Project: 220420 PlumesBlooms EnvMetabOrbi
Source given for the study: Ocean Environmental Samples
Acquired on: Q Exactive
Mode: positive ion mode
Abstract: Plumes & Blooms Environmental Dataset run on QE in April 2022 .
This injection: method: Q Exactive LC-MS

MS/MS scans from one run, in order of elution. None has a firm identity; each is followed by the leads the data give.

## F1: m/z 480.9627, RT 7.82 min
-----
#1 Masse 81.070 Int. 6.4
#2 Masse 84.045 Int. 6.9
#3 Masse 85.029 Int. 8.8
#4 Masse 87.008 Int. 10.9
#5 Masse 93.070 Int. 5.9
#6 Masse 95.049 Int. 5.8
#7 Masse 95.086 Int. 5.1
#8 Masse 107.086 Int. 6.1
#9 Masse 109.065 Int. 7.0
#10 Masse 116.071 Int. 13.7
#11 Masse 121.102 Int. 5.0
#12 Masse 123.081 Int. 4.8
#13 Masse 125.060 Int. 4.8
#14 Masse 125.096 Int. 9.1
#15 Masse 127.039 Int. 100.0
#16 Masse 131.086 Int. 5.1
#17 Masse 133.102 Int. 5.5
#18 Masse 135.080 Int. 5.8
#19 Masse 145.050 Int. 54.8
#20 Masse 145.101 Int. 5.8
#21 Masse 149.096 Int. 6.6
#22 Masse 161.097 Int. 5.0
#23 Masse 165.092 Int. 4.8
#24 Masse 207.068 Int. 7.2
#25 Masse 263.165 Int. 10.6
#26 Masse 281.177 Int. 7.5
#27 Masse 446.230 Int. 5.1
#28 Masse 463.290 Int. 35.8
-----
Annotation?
Fragments with one fitting formula: 149.096 C10H13O+, 145.101 C11H13+, 145.050 C6H9O4+, 135.080 C9H11O+, 133.102 C10H13+, 131.086 C10H11+, 127.039 C6H7O3+, 125.096 C8H13O+, 121.102 C9H13+, 116.071 C5H10NO2+, 109.065 C7H9O+, 107.086 C8H11+, 95.086 C7H11+, 95.049 C6H7O+, 93.070 C7H9+, 87.008 C3H3O3+, 85.029 C4H5O2+, 84.045 C4H6NO+, 81.070 C6H9+.

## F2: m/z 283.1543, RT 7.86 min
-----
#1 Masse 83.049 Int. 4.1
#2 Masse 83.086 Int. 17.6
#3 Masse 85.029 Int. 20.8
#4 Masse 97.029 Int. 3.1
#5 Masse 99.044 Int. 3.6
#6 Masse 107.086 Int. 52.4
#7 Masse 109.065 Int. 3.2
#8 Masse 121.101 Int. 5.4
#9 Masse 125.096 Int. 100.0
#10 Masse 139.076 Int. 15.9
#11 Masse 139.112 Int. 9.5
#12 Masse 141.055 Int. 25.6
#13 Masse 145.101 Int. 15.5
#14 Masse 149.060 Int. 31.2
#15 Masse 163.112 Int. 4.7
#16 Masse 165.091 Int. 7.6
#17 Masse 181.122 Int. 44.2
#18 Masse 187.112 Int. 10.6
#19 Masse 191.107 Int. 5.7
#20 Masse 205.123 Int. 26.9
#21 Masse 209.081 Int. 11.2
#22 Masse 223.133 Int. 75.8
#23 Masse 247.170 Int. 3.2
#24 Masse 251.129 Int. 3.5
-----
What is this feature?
Likely formula C15H22O5 ([M+H]+, ion C15H23O5+). (p = 0.89).
Assigned peaks: 83.049 = C5H7O+; 83.086 = C6H11+; 85.029 = C4H5O2+ loss of C11H18O3; 107.086 = C8H11+ loss of C7H12O5; 121.101 = C9H13+ loss of C6H10O5; 125.096 = C8H13O+ loss of C7H10O4; 139.076 = C8H11O2+ loss of C7H12O3; 139.112 = C9H15O+ loss of C6H8O4; 141.055 = C7H9O3+ loss of C8H14O2; 145.101 = C11H13+ loss of C4H10O5; 149.060 = C9H9O2+ loss of C6H14O3; 163.112 = C11H15O+ loss of C4H8O4; 165.091 = C10H13O2+ loss of C5H10O3; 181.122 = C11H17O2+ loss of C4H6O3; 187.112 = C13H15O+ loss of C2H8O4; 191.107 = C12H15O2+ loss of C3H8O3; 205.123 = C13H17O2+ loss of C2H6O3; 209.081 = C11H13O4+ loss of C4H10O; 223.133 = C13H19O3+ loss of C2H4O2

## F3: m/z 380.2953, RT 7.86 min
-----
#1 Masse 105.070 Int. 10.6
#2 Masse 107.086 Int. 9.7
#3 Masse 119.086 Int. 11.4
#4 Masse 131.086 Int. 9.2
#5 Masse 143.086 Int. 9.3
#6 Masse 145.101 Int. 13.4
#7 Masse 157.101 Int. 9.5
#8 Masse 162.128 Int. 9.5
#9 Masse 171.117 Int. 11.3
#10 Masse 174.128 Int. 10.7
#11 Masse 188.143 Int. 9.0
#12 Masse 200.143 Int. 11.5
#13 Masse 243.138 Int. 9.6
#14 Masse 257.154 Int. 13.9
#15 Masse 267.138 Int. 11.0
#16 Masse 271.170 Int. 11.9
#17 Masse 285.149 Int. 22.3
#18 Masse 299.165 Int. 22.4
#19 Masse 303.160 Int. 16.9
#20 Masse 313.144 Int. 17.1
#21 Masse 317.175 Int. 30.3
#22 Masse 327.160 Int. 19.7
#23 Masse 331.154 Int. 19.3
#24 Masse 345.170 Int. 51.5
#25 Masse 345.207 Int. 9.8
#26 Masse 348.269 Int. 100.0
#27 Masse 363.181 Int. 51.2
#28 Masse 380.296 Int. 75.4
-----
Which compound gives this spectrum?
Tentative composition C26H38NO+. Some main peaks are unassigned, so the spectrum may be mixed.

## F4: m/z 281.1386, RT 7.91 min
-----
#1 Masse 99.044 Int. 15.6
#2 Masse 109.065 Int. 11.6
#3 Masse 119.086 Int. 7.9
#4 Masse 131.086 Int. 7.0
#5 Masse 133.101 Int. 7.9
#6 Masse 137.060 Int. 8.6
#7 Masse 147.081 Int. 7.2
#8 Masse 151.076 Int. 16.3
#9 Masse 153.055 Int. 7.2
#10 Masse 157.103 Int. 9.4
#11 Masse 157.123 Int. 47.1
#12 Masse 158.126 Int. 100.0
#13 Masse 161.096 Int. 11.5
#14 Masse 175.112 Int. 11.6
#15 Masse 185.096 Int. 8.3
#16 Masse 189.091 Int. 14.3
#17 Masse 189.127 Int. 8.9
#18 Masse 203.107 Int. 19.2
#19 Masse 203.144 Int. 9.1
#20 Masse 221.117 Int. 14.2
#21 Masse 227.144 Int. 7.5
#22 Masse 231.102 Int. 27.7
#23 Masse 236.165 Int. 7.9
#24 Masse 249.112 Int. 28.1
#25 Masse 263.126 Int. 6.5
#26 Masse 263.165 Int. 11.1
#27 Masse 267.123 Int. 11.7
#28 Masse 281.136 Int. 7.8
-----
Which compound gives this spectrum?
Likely formula C15H20O5 ([M+H]+, ion C15H21O5+). (p = 0.85).
Assigned peaks: 99.044 = C5H7O2+ loss of C10H14O3; 109.065 = C7H9O+ loss of C8H12O4; 119.086 = C9H11+ loss of C6H10O5; 131.086 = C10H11+ loss of C5H10O5; 133.101 = C10H13+ loss of C5H8O5; 137.060 = C8H9O2+ loss of C7H12O3; 147.081 = C10H11O+ loss of C5H10O4; 151.076 = C9H11O2+ loss of C6H10O3; 153.055 = C8H9O3+ loss of C7H12O2; 157.123 = C9H17O2+ loss of C6H4O3; 161.096 = C11H13O+ loss of C4H8O4; 175.112 = C12H15O+ loss of C3H6O4; 185.096 = C13H13O+ loss of C2H8O4; 189.091 = C12H13O2+ loss of C3H8O3; 189.127 = C13H17O+ loss of C2H4O4; 203.107 = C13H15O2+ loss of C2H6O3; 203.144 = C14H19O+ loss of CH2O4; 221.117 = C13H17O3+ loss of C2H4O2; 231.102 = C14H15O3+ loss of CH6O2; 249.112 = C14H17O4+ loss of CH4O; 267.123 = C14H19O5+ loss of CH2; 281.136 = precursor

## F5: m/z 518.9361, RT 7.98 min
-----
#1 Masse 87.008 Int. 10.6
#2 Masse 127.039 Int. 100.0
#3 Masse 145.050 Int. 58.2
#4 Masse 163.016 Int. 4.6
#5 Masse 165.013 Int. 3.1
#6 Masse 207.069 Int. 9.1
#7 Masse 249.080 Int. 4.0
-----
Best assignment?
Fragments with one fitting formula: 145.050 C6H9O4+, 127.039 C6H7O3+, 87.008 C3H3O3+.

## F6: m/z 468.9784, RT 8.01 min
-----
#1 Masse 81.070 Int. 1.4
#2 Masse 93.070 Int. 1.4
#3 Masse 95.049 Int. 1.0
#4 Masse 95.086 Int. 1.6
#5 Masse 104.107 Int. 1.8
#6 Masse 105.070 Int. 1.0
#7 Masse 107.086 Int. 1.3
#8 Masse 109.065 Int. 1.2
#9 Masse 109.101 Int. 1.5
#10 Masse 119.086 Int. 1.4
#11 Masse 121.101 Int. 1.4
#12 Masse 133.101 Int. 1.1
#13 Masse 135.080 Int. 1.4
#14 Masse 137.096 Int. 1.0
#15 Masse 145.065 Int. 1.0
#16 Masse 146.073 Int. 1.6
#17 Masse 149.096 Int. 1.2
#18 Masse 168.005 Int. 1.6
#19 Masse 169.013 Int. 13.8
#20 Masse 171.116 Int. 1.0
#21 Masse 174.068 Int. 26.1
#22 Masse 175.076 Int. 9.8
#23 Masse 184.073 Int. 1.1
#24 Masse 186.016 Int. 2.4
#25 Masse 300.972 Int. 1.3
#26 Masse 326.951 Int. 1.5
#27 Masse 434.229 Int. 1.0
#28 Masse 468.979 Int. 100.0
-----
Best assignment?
Fragments with one fitting formula: 135.080 C9H11O+, 121.101 C9H13+, 119.086 C9H11+, 109.101 C8H13+, 104.107 C5H14NO+, 95.086 C7H11+, 93.070 C7H9+, 81.070 C6H9+.

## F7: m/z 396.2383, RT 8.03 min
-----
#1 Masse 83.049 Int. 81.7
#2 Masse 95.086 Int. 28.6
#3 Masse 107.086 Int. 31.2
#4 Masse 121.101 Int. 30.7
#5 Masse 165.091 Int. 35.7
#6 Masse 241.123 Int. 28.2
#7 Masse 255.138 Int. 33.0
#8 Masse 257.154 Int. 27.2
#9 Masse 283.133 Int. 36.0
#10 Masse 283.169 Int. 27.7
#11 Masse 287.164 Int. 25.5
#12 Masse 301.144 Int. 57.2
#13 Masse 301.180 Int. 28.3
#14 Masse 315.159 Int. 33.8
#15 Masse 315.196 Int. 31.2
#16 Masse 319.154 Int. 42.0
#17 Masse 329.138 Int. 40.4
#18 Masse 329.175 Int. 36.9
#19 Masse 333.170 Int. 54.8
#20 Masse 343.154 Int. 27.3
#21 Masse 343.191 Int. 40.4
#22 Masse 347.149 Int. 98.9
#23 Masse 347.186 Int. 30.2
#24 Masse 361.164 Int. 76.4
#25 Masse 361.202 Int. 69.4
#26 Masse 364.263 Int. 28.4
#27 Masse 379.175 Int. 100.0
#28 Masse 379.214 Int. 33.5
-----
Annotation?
Likely formula C21H30O6 ([M+NH4]+, ion C21H34NO6+). (p = 0.95).
Assigned peaks: 83.049 = C5H7O+; 95.086 = C7H11+; 107.086 = C8H11+; 121.101 = C9H13+; 165.091 = C10H13O2+; 283.133 = C18H19O3+ loss of C3H15NO3; 283.169 = C19H23O2+ loss of C2H11NO4; 287.164 = C18H23O3+ loss of C3H11NO3; 301.144 = C18H21O4+ loss of C3H13NO2; 301.180 = C19H25O3+ loss of C2H9NO3; 315.159 = C19H23O4+ loss of C2H11NO2; 315.196 = C20H27O3+ loss of CH7NO3; 319.154 = C18H23O5+ loss of C3H11NO; 329.175 = C20H25O4+ loss of CH9NO2; 333.170 = C19H25O5+ loss of C2H9NO; 343.191 = C21H27O4+ loss of 2 H2O + NH3; 347.186 = C20H27O5+ loss of CH7NO; 361.202 = C21H29O5+ loss of H2O + NH3

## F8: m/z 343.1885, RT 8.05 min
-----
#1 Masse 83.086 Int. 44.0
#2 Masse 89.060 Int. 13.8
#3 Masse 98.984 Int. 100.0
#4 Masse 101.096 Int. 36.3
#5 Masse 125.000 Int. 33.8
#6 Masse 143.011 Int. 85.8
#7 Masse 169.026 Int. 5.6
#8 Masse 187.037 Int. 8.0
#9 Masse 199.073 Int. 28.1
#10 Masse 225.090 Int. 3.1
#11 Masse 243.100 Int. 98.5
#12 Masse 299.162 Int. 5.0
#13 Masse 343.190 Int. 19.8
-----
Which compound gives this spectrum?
[M+H]+ of C14H31O7P; best candidate, uncertain: bis(2-butoxyethyl) 2-hydroxyethyl phosphate, CCCCOCCOP(=O)(OCCO)OCCOCCCC. Class: Organic phosphoric acids and derivatives. (p = 0.63).
Assigned peaks: 83.086 = C6H11+; 89.060 = C4H9O2+; 98.984 = H4O4P+; 101.096 = C6H13O+; 125.000 = C2H6O4P+; 143.011 = C2H8O5P+; 169.026 = C4H10O5P+ loss of C10H22O2; 187.037 = C4H12O6P+ loss of C10H20O; 199.073 = C6H16O5P+ loss of C8H16O2; 243.100 = C8H20O6P+ loss of C6H12O; 299.162 = C12H28O6P+ loss of C2H4O; 343.190 = precursor
Ranked candidates for C14H31O7P [M+H]+: 0.63 bis(2-butoxyethyl) 2-hydroxyethyl phosphate, CCCCOCCOP(=O)(OCCO)OCCOCCCC; 0.05 CCCCOCCOCCOP(=O)(O)OCCOCCCC (in silico); 0.32 something else

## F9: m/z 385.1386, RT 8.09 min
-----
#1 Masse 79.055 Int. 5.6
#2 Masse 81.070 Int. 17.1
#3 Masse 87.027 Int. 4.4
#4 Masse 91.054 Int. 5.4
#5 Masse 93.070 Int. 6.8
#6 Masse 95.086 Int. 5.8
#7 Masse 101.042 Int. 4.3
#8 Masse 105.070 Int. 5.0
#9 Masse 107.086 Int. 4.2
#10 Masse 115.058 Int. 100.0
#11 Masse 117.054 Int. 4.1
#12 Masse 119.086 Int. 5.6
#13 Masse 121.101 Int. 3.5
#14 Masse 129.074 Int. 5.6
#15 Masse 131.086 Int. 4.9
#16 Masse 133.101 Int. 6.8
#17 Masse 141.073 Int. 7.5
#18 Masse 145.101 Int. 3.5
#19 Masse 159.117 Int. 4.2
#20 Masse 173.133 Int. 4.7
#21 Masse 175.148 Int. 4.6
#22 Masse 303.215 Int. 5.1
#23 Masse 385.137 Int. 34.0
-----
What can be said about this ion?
Fragments with one fitting formula: 133.101 C10H13+, 119.086 C9H11+, 95.086 C7H11+, 93.070 C7H9+, 91.054 C7H7+, 81.070 C6H9+, 79.055 C6H7+. Ranked ion formulas (unconfirmed): C23H26ClOS+, score 0.11.

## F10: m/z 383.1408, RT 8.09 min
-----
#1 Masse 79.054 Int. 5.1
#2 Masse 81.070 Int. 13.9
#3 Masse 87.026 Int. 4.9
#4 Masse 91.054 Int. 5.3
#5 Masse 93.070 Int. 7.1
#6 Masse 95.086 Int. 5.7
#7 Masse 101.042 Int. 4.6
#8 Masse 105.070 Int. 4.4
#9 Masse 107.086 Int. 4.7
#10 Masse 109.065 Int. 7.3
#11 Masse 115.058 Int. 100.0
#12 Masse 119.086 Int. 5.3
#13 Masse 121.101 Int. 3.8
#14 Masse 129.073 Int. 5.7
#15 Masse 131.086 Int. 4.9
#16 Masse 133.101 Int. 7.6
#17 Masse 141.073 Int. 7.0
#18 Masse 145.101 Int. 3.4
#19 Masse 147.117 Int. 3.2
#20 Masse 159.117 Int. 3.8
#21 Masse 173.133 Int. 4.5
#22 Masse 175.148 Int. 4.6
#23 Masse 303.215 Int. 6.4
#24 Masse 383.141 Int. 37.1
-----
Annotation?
Fragments with one fitting formula: 133.101 C10H13+, 119.086 C9H11+, 109.065 C7H9O+, 95.086 C7H11+, 93.070 C7H9+, 91.054 C7H7+, 81.070 C6H9+, 79.054 C6H7+.

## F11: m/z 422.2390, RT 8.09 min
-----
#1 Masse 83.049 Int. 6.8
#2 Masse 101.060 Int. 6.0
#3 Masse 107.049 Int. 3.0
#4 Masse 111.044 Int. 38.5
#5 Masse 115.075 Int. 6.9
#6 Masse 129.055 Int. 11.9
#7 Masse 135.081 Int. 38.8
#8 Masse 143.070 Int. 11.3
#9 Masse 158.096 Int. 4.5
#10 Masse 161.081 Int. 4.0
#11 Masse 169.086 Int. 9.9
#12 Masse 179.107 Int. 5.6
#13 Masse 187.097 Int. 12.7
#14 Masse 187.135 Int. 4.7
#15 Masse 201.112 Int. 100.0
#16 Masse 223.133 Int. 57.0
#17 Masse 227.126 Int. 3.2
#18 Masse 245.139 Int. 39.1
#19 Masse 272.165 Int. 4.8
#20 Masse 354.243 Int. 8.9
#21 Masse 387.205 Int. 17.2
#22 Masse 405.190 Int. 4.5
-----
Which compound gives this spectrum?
Likely formula C19H32O9 ([M+NH4]+, ion C19H36NO9+). This scan alone may not settle the call. (p = 0.88).
Assigned peaks: 83.049 = C5H7O+; 101.060 = C5H9O2+; 111.044 = C6H7O2+; 115.075 = C6H11O2+; 129.055 = C6H9O3+; 135.081 = C9H11O+; 143.070 = C7H11O3+; 158.096 = C11H12N+; 169.086 = C9H13O3+; 179.107 = C11H15O2+; 187.097 = C9H15O4+; 201.112 = C10H17O4+; 223.133 = C13H19O3+ loss of C6H17NO6; 245.139 = C12H21O5+ loss of C7H15NO4; 272.165 = C17H22NO2+ loss of C2H14O7

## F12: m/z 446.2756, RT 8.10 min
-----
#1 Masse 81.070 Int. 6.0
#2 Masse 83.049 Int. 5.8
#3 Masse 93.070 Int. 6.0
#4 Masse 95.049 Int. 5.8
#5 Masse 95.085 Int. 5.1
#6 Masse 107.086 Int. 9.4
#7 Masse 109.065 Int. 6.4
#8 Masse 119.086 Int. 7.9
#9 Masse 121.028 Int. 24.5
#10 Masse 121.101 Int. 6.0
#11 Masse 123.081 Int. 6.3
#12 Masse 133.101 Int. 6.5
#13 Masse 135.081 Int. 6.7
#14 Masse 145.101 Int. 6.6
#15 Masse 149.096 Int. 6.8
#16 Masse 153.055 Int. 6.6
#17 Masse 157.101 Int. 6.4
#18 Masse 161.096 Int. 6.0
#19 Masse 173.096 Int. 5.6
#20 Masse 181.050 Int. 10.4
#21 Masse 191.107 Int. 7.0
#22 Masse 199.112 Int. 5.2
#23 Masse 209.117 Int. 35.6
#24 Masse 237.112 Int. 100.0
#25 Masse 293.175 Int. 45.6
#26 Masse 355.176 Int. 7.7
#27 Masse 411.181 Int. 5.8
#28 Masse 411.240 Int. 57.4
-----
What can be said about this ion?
Likely formula C22H36O8 ([M+NH4]+, ion C22H40NO8+). (p = 0.83).
Assigned peaks: 81.070 = C6H9+; 83.049 = C5H7O+; 93.070 = C7H9+; 95.049 = C6H7O+; 95.085 = C7H11+; 107.086 = C8H11+; 109.065 = C7H9O+; 119.086 = C9H11+; 121.028 = C7H5O2+; 121.101 = C9H13+; 123.081 = C8H11O+; 133.101 = C10H13+; 135.081 = C9H11O+; 145.101 = C11H13+; 149.096 = C10H13O+; 153.055 = C8H9O3+; 157.101 = C12H13+; 161.096 = C11H13O+; 173.096 = C12H13O+; 181.050 = C9H9O4+; 191.107 = C12H15O2+; 199.112 = C14H15O+; 209.117 = C12H17O3+; 237.112 = C13H17O4+

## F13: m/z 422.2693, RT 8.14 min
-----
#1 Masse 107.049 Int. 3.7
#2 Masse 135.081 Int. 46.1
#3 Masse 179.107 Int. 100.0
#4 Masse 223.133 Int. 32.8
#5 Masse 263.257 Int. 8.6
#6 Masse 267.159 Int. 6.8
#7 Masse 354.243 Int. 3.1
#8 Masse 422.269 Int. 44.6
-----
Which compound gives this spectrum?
Tentative composition C27H36NO3+. (p = 0.55).
Assigned peaks: 135.081 = C9H11O+; 179.107 = C11H15O2+; 223.133 = C13H19O3+ loss of C14H17N; 422.269 = precursor

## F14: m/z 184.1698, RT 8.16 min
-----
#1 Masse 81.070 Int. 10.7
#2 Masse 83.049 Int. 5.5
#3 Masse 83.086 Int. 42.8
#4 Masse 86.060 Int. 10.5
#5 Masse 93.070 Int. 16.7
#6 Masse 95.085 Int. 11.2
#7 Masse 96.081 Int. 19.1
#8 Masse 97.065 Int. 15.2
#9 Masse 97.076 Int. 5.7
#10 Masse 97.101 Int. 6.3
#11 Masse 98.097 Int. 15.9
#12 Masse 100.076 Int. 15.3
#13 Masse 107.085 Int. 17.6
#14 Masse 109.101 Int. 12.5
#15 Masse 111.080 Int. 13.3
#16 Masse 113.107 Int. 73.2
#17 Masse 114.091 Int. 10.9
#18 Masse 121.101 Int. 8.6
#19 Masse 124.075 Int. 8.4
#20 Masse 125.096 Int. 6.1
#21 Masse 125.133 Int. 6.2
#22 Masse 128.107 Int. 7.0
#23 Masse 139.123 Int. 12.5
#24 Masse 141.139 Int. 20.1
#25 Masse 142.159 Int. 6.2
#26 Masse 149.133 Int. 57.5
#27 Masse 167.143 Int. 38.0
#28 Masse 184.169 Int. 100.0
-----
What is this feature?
Composition C11H22NO+; not identified further. (p = 1.00).
Assigned peaks: 81.070 = C6H9+ loss of C5H13NO; 83.049 = C5H7O+ loss of C6H15N; 83.086 = C6H11+ loss of C5H11NO; 86.060 = C4H8NO+ loss of C7H14; 93.070 = C7H9+ loss of C4H13NO; 95.085 = C7H11+ loss of C4H11NO; 96.081 = C6H10N+ loss of C5H12O; 97.065 = C6H9O+ loss of C5H13N; 97.101 = C7H13+ loss of C4H9NO; 98.097 = C6H12N+ loss of C5H10O; 100.076 = C5H10NO+ loss of C6H12; 107.085 = C8H11+ loss of C3H11NO; 109.101 = C8H13+ loss of C3H9NO; 111.080 = C7H11O+ loss of C4H11N; 114.091 = C6H12NO+ loss of C5H10; 121.101 = C9H13+ loss of C2H9NO; 125.096 = C8H13O+ loss of C3H9N; 125.133 = C9H17+ loss of C2H5NO; 128.107 = C7H14NO+ loss of C4H8; 142.159 = C9H20N+ loss of C2H2O; 149.133 = C11H17+ loss of H2O + NH3; 167.143 = C11H19O+ loss of NH3; 184.169 = precursor
Ranked candidates for C11H23NO2 [M+H-H2O]+: 0.05 3-hydroxyundecanamide, CCCCCCCCC(O)CC(N)=O; 0.95 something else

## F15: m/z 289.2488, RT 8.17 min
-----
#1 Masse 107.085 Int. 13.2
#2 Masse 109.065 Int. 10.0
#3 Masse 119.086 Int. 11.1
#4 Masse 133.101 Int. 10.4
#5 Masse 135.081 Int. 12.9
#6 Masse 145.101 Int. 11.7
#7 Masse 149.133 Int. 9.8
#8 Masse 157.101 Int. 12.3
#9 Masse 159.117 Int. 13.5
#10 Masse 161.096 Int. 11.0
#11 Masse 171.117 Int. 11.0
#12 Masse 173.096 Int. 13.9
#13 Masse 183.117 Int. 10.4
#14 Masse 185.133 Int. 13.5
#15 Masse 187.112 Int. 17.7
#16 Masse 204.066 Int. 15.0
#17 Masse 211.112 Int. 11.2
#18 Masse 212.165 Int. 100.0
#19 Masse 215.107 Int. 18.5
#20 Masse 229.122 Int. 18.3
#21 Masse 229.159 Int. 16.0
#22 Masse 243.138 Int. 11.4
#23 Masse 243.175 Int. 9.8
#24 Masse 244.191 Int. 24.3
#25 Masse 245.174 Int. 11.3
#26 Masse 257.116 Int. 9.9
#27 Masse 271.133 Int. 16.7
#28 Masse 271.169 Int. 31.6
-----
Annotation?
Tentative composition C15H33N2O3+. This scan alone may not settle the call.

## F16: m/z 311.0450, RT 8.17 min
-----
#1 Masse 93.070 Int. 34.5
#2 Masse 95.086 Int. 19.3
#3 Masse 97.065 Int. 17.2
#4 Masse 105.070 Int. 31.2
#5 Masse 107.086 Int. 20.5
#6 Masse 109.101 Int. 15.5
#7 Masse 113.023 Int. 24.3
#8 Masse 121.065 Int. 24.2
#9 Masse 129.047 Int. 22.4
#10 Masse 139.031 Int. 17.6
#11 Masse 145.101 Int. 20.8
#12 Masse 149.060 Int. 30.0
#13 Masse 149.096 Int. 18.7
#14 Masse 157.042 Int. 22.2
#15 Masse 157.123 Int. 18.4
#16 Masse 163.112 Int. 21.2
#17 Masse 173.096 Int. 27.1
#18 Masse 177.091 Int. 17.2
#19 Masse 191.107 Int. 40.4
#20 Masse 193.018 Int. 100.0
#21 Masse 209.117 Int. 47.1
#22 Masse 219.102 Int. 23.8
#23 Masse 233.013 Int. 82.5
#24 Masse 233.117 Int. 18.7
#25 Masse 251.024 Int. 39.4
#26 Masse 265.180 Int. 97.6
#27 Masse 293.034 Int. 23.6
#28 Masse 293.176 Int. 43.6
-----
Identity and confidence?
Likely formula C12H16Cl2O5 ([M+H]+, ion C12H17Cl2O5+). This scan alone may not settle the call. (p = 0.78).
Assigned peaks: 93.070 = C7H9+; 95.086 = C7H11+; 97.065 = C6H9O+; 105.070 = C8H9+; 107.086 = C8H11+; 109.101 = C8H13+; 113.023 = C5H5O3+ loss of C7H12Cl2O2; 121.065 = C8H9O+ loss of C4H8Cl2O4; 129.047 = C7H10Cl+ loss of C5H7ClO5; 139.031 = C8H8Cl+ loss of C4H9ClO5; 145.101 = C11H13+ loss of CH4Cl2O5; 149.060 = C9H9O2+ loss of C3H8Cl2O3; 149.096 = C10H13O+ loss of C2H4Cl2O4; 157.042 = C8H10ClO+ loss of C4H7ClO4; 157.123 = C9H17O2+ loss of C3Cl2O3; 163.112 = C11H15O+ loss of CH2Cl2O4; 177.091 = C11H13O2+ loss of CH4Cl2O3; 191.107 = C12H15O2+ loss of H2Cl2O3; 193.018 = C8H11Cl2O+ loss of C4H6O4; 209.117 = C12H17O3+ loss of Cl2O2; 233.013 = C10H11Cl2O2+ loss of C2H6O3; 251.024 = C10H13Cl2O3+ loss of C2H4O2; 293.034 = C12H15Cl2O4+ loss of H2O

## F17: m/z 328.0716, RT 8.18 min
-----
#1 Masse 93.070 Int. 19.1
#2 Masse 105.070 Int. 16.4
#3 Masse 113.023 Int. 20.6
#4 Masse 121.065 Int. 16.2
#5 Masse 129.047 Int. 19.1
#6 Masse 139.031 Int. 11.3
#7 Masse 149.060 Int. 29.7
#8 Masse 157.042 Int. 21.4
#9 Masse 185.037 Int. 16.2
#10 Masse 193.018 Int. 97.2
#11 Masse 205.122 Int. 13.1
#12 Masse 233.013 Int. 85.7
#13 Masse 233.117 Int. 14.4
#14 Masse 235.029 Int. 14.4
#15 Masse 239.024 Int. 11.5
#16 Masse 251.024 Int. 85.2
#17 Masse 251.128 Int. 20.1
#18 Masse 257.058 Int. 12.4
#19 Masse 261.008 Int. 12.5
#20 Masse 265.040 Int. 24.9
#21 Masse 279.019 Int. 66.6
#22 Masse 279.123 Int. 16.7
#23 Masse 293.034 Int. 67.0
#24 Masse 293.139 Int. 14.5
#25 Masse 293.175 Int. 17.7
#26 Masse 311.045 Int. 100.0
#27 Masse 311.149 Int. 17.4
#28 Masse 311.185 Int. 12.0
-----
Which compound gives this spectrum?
Likely metal adduct ion. (p = 0.64)

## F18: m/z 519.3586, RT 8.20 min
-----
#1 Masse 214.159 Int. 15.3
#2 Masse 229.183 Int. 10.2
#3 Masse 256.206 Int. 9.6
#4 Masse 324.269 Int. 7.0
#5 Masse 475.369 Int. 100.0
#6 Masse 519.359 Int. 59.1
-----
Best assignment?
Likely formula C33H46N2O3 ([M+H]+, ion C33H47N2O3+). (p = 0.71).
Assigned peaks: 214.159 = C15H20N+; 229.183 = C16H23N+•; 256.206 = C18H26N+; 324.269 = C23H34N+ loss of C10H13NO3; 475.369 = C32H47N2O+ loss of CO2; 519.359 = precursor

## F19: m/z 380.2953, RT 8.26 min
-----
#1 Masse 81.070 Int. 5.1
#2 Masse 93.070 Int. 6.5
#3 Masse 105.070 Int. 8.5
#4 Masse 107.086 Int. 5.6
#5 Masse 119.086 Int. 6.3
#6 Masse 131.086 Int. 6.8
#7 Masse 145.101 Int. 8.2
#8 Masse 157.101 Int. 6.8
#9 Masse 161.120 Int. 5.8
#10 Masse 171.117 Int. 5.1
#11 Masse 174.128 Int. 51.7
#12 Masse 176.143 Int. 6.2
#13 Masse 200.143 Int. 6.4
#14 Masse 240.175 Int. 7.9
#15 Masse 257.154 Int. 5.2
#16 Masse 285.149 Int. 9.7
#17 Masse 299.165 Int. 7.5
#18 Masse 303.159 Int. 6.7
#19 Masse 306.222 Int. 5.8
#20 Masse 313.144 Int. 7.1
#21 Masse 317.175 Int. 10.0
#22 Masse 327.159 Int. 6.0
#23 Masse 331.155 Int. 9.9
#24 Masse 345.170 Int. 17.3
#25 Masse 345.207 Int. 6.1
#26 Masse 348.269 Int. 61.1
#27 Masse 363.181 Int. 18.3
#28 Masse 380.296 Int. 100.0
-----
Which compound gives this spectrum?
Tentative composition C26H38NO+. (p = 0.52).
Assigned peaks: 81.070 = C6H9+; 93.070 = C7H9+; 105.070 = C8H9+; 107.086 = C8H11+; 119.086 = C9H11+; 131.086 = C10H11+; 145.101 = C11H13+; 157.101 = C12H13+; 171.117 = C13H15+; 174.128 = C12H16N+; 176.143 = C12H18N+; 200.143 = C14H18N+ loss of C12H20O; 240.175 = C17H22N+ loss of C9H16O; 306.222 = C22H28N+ loss of C4H10O; 348.269 = C25H34N+ loss of CH4O; 380.296 = precursor
